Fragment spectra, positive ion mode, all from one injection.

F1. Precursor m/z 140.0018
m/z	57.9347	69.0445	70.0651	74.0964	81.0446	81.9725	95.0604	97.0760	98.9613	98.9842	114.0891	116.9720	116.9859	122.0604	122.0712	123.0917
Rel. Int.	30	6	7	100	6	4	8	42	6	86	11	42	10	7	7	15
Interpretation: Reads as inorganic or metal-containing ion. The spectrum may be mixed. RT = 6.2 min CE 35.

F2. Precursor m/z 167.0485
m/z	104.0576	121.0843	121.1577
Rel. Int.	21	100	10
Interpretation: Tentative composition C4H11N2O3S+. The call may need more than this one scan. Some main peaks are unassigned, so the spectrum may be mixed. The spectrum may be mixed. RT = 6.3 min CE 35.

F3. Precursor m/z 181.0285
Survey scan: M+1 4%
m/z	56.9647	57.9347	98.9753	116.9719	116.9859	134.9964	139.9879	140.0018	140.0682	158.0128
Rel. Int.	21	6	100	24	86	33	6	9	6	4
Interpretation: Reads as inorganic or metal-containing ion. RT = 6.2 min CE 35.

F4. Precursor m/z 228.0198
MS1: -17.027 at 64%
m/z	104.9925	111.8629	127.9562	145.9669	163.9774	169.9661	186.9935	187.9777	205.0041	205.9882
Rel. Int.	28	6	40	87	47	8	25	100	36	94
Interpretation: Reads as inorganic or metal-containing ion. RT = 6.2 min CE 35.

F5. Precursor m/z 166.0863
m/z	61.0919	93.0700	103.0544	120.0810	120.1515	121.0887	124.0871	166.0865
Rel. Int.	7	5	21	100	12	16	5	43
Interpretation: Neutral losses: CH2O2 to 120.0810. By mass alone: 124.0871 C6H10N3+, 120.0810 C8H10N+, 103.0544 C8H7+, 93.0700 C7H9+. Possible markers: 120.0810 (phenylalanine immonium). Formula: undetermined. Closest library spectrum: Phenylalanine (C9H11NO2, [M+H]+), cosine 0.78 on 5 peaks; too weak to name it. The spectrum may be mixed. RT = 6.2 min CE 35.

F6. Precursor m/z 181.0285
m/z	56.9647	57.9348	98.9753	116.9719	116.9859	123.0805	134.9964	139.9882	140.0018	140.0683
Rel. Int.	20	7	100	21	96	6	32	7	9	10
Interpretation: Reads as inorganic or metal-containing ion. RT = 6.3 min CE 35.

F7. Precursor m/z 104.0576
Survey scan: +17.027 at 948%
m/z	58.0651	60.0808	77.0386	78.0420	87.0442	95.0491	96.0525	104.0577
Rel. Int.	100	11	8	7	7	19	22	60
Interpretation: By mass alone: 58.0651 C3H8N+. Formula: undetermined. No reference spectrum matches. RT = 6.2 min CE 35.

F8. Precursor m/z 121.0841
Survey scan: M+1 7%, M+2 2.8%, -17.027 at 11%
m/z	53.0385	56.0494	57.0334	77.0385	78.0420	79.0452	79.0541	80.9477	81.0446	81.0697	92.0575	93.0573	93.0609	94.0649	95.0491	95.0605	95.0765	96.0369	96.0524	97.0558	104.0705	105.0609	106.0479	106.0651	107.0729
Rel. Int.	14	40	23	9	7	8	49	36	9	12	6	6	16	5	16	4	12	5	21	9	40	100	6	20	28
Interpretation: The ion is C8H10N+. The selected precursor is its M+1 isotope peak. RT = 6.2 min CE 35.

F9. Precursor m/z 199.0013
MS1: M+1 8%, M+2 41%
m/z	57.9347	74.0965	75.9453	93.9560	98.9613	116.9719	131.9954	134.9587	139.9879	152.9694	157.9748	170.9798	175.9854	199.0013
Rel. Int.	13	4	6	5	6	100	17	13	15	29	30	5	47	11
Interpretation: Reads as inorganic or metal-containing ion. RT = 6.2 min CE 35.

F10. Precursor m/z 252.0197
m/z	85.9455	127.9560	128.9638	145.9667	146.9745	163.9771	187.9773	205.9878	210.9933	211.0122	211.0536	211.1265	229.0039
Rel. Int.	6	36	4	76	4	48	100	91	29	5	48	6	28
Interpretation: Reads as inorganic or metal-containing ion. RT = 6.2 min CE 35.

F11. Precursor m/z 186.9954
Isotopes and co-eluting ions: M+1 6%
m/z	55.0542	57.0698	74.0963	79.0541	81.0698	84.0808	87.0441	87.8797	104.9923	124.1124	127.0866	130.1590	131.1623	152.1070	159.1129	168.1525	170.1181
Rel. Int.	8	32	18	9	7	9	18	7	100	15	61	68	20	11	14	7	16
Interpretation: Formula: undetermined. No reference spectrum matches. RT = 6.2 min CE 35.

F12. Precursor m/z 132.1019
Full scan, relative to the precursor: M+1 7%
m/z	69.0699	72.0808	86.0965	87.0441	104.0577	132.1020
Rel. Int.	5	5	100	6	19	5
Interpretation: Tentatively Isoleucine, CCC(C)C(N)C(=O)O or a related isomer (C6H13NO2, [M+H]+). Likely class: Carboxylic acids and derivatives. RT = 6.2 min CE 35.
Assigned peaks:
  m/z 132.1020 C6H14NO2+ precursor
  m/z 87.0441 C4H7O2+
  m/z 86.0965 C5H12N+
  m/z 72.0808 C4H10N+
  m/z 69.0699 C5H9+
Chance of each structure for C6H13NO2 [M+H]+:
  Isoleucine, CCC(C)C(N)C(=O)O (0.59)
  Leucine, CC(C)CC(N)C(=O)O (0.05)
  none of these (0.36)

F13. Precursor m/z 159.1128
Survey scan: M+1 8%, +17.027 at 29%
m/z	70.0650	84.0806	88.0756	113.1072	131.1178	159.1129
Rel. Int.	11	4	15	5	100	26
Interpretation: [M+H]+ of C7H14N2O2, probably 4-(2-hydroxyethyl)piperazine-1-carbaldehyde, O=CN1CCN(CCO)CC1. Likely class: Diazinanes. RT = 6.2 min CE 35.
Assigned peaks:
  m/z 159.1129 C7H15N2O2+ precursor
  m/z 131.1178 C6H15N2O+
  m/z 113.1072 C6H13N2+
  m/z 88.0756 C4H10NO+
  m/z 84.0806 C5H10N+
  m/z 70.0650 C4H8N+
Chance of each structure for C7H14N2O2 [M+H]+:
  4-(2-hydroxyethyl)piperazine-1-carbaldehyde, O=CN1CCN(CCO)CC1 (0.74)
  1-(2-hydroxyethyl)-3-methylpiperazin-2-one, CC1NCCN(CCO)C1=O (0.03)
  none of these (0.23)

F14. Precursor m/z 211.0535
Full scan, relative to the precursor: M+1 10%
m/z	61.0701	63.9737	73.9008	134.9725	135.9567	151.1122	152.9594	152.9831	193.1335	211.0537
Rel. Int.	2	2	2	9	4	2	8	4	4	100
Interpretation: Reads as inorganic or metal-containing ion. RT = 6.2 min CE 35.

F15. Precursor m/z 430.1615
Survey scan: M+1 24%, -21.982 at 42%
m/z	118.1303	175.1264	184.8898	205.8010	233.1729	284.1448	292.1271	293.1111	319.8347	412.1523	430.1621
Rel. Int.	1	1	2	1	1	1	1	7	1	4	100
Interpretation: Ranked ion formulas (unconfirmed): C16H29N3NaO7S+ (67% of fragment height). If right, neutral C16H29N3O7S, [M+Na]+. Assuming C16H29N3NaO7S+: fragments: 412.1523 C16H27N3NaO6S+, 293.1111 C12H18N2NaO5+, 292.1271 C12H19N3NaO4+, 284.1448 C9H22N3O7+, 175.1264 C8H19N2S+. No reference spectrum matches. RT = 6.2 min CE 35.

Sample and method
Sample origin: Homo sapiens
Mass spectrometer: Thermo Orbitrap Fusion Lumos Tribrid
Sample metadata: material: pre-infusion CD19 CAR-T cells; clinical group: leukemia; method: HILIC positive mode; outcome: Long term responders; sample source: CAR-T cells
Title: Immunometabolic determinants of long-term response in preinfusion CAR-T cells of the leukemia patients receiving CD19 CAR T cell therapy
